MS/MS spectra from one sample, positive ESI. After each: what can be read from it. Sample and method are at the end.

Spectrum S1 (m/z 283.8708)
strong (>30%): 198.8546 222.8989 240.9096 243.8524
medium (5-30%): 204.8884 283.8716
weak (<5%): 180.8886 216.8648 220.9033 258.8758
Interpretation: Likely inorganic or metal-containing ion. Retention 0.3 min.

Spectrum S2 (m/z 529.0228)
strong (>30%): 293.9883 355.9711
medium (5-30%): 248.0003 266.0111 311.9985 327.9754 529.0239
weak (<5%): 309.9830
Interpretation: Tentative formulas, best first: C19H17N2O12S2+, score 0.12. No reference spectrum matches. Retention 6.5 min.

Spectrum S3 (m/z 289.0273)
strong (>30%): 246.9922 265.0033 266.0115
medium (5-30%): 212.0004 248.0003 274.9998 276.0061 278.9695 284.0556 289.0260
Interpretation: Ion formula probably C13H12Cl2N2Na+. Much of the strong signal is not assigned to this ion. Retention 5.6 min.

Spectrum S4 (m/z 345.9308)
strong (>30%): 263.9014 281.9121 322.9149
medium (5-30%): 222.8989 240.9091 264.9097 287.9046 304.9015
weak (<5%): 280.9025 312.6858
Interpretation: Likely inorganic or metal-containing ion. Retention 6.8 min.

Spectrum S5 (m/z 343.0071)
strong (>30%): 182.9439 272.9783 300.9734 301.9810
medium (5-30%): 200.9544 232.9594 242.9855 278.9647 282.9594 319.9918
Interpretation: Likely inorganic or metal-containing ion. Retention 7.1 min.

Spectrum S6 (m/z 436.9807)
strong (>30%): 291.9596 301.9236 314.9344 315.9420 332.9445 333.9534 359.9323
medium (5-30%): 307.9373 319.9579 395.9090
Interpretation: Likely inorganic or metal-containing ion. Retention 7.0 min.

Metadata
Organism or sample type: Escherichia coli
Mass spectrometer: Q Exactive
Study design: Benchmarking of a chelomics approach (post-column metal infusion to detect metal-binding compounds) against native metabolomics. Tested on E. coli Nissle culture extracts with domoic acid and on purified siderophore and domoic acid standards.
Run details: material: culture extract; method: with iron addition; strain: Nissle; treatment: domoic acid
Dataset: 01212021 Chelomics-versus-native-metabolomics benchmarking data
